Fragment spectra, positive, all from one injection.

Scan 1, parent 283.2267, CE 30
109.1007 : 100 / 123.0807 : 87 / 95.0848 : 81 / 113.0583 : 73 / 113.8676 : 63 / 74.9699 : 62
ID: Ion formula probably C17H31O3+. The spectrum may be mixed. RT 123 s.
Fragment ions: m/z 95.0848 C7H11+; m/z 109.1007 C8H13+; m/z 123.0807 C8H11O+
Chance of each structure for C17H30O3 [M+H]+: ethyl (E)-3,7-dimethyl-9-(oxolan-2-yl)non-2-enoate, CCOC(=O)C=C(C)CCCC(C)CCC1CCCO1 (7%); CCCC(C)(O)CC(C)CC(C)C1OC(=O)C(C)=C1C (in silico) (3%); something else (90%)

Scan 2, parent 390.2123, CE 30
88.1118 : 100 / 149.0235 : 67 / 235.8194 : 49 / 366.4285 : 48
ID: Ion formula probably C18H32NO8+. This scan alone may not settle the call. The spectrum may be mixed. RT 122 s.
Fragment ions: m/z 88.1118 C5H14N+; m/z 149.0235 C8H5O3+

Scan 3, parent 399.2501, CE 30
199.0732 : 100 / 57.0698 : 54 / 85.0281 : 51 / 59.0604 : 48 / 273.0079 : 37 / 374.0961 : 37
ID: Tentatively Tri(butoxyethyl)phosphate, CCCCOCCOP(=O)(OCCOCCCC)OCCOCCCC (C18H39O7P, [M+H]+). The spectrum may be mixed. RT 121 s.
Fragment ions: m/z 57.0698 C4H9+; m/z 85.0281 C4H5O2+; m/z 199.0732 C6H16O5P+
Chance of each structure for C18H39O7P [M+H]+: Tri(butoxyethyl)phosphate, CCCCOCCOP(=O)(OCCOCCCC)OCCOCCCC (64%); something else (36%)

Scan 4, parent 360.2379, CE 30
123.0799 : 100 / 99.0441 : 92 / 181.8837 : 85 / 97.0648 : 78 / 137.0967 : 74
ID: Ion formula probably C18H34NO6+. This scan alone may not settle the call. The spectrum may be mixed. RT 123 s.
Fragment ions: m/z 97.0648 C6H9O+; m/z 99.0441 C5H7O2+; m/z 123.0799 C8H11O+; m/z 137.0967 C9H13O+

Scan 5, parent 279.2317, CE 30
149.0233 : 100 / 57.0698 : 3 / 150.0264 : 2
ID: Ion formula probably C18H31O2+. Another ion of the same compound would help confirm this. Some main peaks are unassigned, so the spectrum may be mixed. The spectrum may be mixed. RT 123 s.

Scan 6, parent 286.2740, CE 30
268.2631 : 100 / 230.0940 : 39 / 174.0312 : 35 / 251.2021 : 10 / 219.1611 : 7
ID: C17H36NO2+; most likely C17H35NO2 as [M+H]+. No structure assigned. The spectrum may be mixed. RT 121 s.
Fragment ions: m/z 268.2631 C17H34NO+ loss of H2O

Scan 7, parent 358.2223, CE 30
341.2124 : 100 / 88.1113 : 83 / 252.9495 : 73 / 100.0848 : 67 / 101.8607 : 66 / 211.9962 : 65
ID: Ion formula probably C18H32NO6+. Another ion of the same compound would help confirm this. Some main peaks are unassigned, so the spectrum may be mixed. The spectrum may be mixed. RT 125 s.

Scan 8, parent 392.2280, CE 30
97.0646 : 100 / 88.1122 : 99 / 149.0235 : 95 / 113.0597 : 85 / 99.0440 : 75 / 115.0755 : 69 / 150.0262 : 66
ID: Ion formula probably C18H34NO8+. RT 122 s.
Fragment ions: m/z 97.0646 C6H9O+; m/z 99.0440 C5H7O2+; m/z 113.0597 C6H9O2+; m/z 115.0755 C6H11O2+; m/z 149.0235 C8H5O3+

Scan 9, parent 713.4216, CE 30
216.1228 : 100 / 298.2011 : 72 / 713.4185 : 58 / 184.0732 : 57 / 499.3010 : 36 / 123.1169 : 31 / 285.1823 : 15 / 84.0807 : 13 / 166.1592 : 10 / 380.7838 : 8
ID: Candidate ion formulas, none certain: C36H61N2O12+ 0.52. If C36H61N2O12+: fragments: 499.3010 C25H43N2O8+, 298.2011 C16H28NO4+, 216.1228 C10H18NO4+, 166.1592 C11H20N+, 123.1169 C9H15+, 84.0807 C5H10N+. RT 123 s.

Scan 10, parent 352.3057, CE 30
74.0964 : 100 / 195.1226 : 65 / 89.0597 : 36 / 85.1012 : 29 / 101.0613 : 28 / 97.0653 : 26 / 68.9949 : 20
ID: The ion is C18H42NO5+. Class: Organooxygen compounds. This scan alone may not settle the call. The spectrum may be mixed. RT 125 s.
Fragment ions: m/z 85.1012 C6H13+; m/z 97.0653 C6H9O+; m/z 195.1226 C8H19O5+

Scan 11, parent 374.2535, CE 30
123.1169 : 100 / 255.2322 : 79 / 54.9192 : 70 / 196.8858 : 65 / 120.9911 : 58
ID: Ion formula probably C19H36NO6+. The spectrum may be mixed. RT 124 s.
Fragment ions: m/z 123.1169 C9H15+; m/z 255.2322 C16H31O2+

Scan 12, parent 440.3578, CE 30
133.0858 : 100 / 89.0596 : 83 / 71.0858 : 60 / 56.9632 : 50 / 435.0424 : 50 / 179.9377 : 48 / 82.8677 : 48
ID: Ion formula probably C22H50NO7+. The spectrum may be mixed. RT 124 s.
Fragment ions: m/z 71.0858 C5H11+; m/z 89.0596 C4H9O2+; m/z 133.0858 C6H13O3+
Chance of each structure for C22H46O7 [M+NH4]+: CCCCCCCCCCOCCOCCOCCOCCOCCOCCO (22%); something else (78%)

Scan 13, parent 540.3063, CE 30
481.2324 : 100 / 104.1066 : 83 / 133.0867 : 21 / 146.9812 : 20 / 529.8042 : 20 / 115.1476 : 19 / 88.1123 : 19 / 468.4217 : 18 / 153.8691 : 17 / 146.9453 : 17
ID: C26H48NNaO7P+; most likely C26H48NO7P as [M+Na]+. No structure assigned. Class: Glycerophospholipids. RT 123 s.
Fragment ions: m/z 88.1123 C5H14N+; m/z 104.1066 C5H14NO+; m/z 115.1476 C8H19+; m/z 146.9453 CHNaO5P+; m/z 146.9812 C2H5NaO4P+; m/z 481.2324 C23H39NaO7P+ loss of C3H9N

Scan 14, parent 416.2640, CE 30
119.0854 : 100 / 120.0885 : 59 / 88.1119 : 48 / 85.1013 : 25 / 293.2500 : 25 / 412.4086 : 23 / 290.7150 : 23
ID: Low-mass fragments fit 119.0854 C9H11+, 88.1119 C5H14N+, 85.1013 C6H13+. The spectrum may be mixed. RT 122 s.

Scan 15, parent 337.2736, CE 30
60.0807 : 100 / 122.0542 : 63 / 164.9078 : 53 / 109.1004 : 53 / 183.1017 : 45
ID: The ion is C21H37O3+. This scan alone may not settle the call. Some main peaks are unassigned, so the spectrum may be mixed. The spectrum may be mixed. RT 125 s.

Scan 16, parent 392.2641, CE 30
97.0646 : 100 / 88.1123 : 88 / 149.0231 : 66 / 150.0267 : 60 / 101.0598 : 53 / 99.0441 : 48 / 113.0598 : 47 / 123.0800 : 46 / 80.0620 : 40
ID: Ion formula probably C19H38NO7+. Possibly formed in the source. The spectrum may be mixed. RT 125 s.
Fragment ions: m/z 88.1123 C5H14N+; m/z 97.0646 C6H9O+; m/z 99.0441 C5H7O2+; m/z 101.0598 C5H9O2+; m/z 113.0598 C6H9O2+; m/z 123.0800 C8H11O+; m/z 149.0231 C8H5O3+

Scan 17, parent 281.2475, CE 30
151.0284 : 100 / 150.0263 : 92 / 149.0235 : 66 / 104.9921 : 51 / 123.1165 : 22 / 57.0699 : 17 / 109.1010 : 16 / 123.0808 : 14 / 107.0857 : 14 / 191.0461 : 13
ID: Ion formula probably C18H33O2+. This scan alone may not settle the call. Some main peaks are unassigned, so the spectrum may be mixed. The spectrum may be mixed. RT 121 s.

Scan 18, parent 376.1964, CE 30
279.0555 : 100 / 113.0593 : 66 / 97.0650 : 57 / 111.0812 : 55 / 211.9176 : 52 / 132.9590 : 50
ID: Ion formula probably C17H30NO8+. This scan alone may not settle the call. The spectrum may be mixed. RT 124 s.

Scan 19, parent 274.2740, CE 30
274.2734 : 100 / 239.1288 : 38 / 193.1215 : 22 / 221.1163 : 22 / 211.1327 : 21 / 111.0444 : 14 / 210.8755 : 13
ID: Ion formula probably C16H36NO2+. Some main peaks are unassigned, so the spectrum may be mixed. The spectrum may be mixed. RT 125 s.

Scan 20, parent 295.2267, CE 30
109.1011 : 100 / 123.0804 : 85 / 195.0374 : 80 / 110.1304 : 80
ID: Ion formula probably C18H31O3+. The spectrum may be mixed. RT 125 s.
Fragment ions: m/z 109.1011 C8H13+; m/z 123.0804 C8H11O+

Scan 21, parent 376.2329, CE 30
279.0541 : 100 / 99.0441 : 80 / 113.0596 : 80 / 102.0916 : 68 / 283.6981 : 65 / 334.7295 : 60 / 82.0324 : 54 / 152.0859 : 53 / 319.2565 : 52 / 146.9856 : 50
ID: Ion formula probably C18H34NO7+. This scan alone may not settle the call. Some main peaks are unassigned, so the spectrum may be mixed. The spectrum may be mixed. RT 122 s.

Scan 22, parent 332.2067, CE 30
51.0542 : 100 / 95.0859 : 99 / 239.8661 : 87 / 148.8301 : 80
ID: Ion formula probably C16H30NO6+. This scan alone may not settle the call. Some main peaks are unassigned, so the spectrum may be mixed. The spectrum may be mixed. RT 123 s.

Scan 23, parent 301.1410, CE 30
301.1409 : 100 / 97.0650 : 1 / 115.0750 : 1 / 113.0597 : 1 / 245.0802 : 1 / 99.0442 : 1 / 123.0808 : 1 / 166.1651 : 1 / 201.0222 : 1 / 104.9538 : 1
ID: Ion formula probably C16H22NaO4+. RT 121 s.
Fragment ions: m/z 97.0650 C6H9O+; m/z 99.0442 C5H7O2+; m/z 113.0597 C6H9O2+; m/z 115.0750 C6H11O2+; m/z 123.0808 C8H11O+; m/z 301.1409 C16H22NaO4+ (precursor)
Chance of each structure for C16H22O4 [M+Na]+: Dibutyl phthalate, CCCCOC(=O)c1ccccc1C(=O)OCCCC (45%); something else (55%)

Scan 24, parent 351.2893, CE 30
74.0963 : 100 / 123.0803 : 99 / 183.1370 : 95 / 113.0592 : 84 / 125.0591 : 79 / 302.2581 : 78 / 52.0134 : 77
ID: Ion formula probably C22H39O3+. This scan alone may not settle the call. The spectrum may be mixed. RT 125 s.
Fragment ions: m/z 113.0592 C6H9O2+; m/z 123.0803 C8H11O+; m/z 125.0591 C7H9O2+; m/z 183.1370 C11H19O2+
Chance of each structure for C22H38O3 [M+H]+: 13-(3,4-dimethyl-5-propylfuran-2-yl)-tridecanoic acid, CCCc1oc(CCCCCCCCCCCCC(=O)O)c(C)c1C (11%); 4-hydroxy-6-heptadecylpyran-2-one, CCCCCCCCCCCCCCCCCc1cc(O)cc(=O)o1 (7%); 3-[(E)-octadec-2-enyl]oxolane-2,5-dione, CCCCCCCCCCCCCCCC=CCC1CC(=O)OC1=O (4%); something else (78%)

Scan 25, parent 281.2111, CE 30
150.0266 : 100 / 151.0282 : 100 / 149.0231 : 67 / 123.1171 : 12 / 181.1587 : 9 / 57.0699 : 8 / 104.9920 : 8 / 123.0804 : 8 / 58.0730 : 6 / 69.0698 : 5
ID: Low-mass fragments fit 123.0804 C8H11O+, 57.0699 C4H9+. The spectrum may be mixed. RT 125 s.

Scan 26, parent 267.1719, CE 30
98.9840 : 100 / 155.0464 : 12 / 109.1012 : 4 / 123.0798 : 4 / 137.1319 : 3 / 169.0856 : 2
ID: Likely Tributyl phosphate, CCCCOP(=O)(OCCCC)OCCCC (C12H27O4P, [M+H]+). Class: Organic phosphoric acids and derivatives. The spectrum may be mixed. RT 124 s.
Fragment ions: m/z 98.9840 H4O4P+; m/z 155.0464 C4H12O4P+
Chance of each structure for C12H27O4P [M+H]+: Tributyl phosphate, CCCCOP(=O)(OCCCC)OCCCC (89%); something else (11%)

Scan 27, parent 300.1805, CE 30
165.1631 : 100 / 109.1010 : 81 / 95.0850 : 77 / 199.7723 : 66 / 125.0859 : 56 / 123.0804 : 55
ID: Ion formula probably C15H26NO5+. RT 124 s.
Fragment ions: m/z 95.0850 C7H11+; m/z 109.1010 C8H13+; m/z 123.0804 C8H11O+; m/z 165.1631 C12H21+

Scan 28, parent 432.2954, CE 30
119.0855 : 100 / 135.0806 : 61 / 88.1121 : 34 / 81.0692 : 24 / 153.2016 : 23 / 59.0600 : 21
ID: Candidate ion formulas, none certain: C22H42NO7+ 0.51. If C22H42NO7+: peaks explained: 135.0806 C9H11O+, 119.0855 C9H11+, 88.1121 C5H14N+, 81.0692 C6H9+. The spectrum may be mixed. RT 124 s.

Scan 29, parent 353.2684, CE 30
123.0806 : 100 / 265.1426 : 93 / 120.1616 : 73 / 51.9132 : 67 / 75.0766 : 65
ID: Ion formula probably C21H37O4+. This scan alone may not settle the call. Some main peaks are unassigned, so the spectrum may be mixed. The spectrum may be mixed. RT 124 s.

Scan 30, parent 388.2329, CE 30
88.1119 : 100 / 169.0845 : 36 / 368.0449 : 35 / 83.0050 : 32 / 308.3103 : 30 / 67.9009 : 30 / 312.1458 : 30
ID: Ion formula probably C19H34NO7+. Another ion of the same compound would help confirm this. Some main peaks are unassigned, so the spectrum may be mixed. The spectrum may be mixed. RT 121 s.

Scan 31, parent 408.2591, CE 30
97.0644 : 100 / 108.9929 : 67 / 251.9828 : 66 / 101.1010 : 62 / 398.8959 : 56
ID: Ion formula probably C19H38NO8+. Another ion of the same compound would help confirm this. Some main peaks are unassigned, so the spectrum may be mixed. RT 122 s.

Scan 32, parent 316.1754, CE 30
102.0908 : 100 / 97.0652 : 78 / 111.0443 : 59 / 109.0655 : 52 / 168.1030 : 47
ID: Ion formula probably C15H26NO6+. The spectrum may be mixed. RT 123 s.
Fragment ions: m/z 97.0652 C6H9O+; m/z 102.0908 C5H12NO+; m/z 109.0655 C7H9O+; m/z 111.0443 C6H7O2+

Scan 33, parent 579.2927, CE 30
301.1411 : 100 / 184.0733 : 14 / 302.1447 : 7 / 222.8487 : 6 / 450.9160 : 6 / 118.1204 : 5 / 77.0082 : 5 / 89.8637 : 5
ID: The ion is C32H44NaO8+. This scan alone may not settle the call. RT 123 s.
Fragment ions: m/z 184.0733 C9H12O4+•; m/z 301.1411 C16H22NaO4+

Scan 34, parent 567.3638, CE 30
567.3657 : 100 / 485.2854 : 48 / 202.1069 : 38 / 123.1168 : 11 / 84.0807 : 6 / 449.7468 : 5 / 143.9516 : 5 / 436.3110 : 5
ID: C30H51N2O8+; most likely C30H50N2O8 as [M+H]+. No structure assigned. RT 123 s.
Fragment ions: m/z 84.0807 C5H10N+; m/z 123.1168 C9H15+; m/z 202.1069 C9H16NO4+; m/z 485.2854 C24H41N2O8+ loss of C6H10; m/z 567.3657 C30H51N2O8+ (precursor)

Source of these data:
MS platform: Thermo Orbitrap ID-X Tribrid
Method: positive mode lipidomics, C18
Run type: pooled QC
This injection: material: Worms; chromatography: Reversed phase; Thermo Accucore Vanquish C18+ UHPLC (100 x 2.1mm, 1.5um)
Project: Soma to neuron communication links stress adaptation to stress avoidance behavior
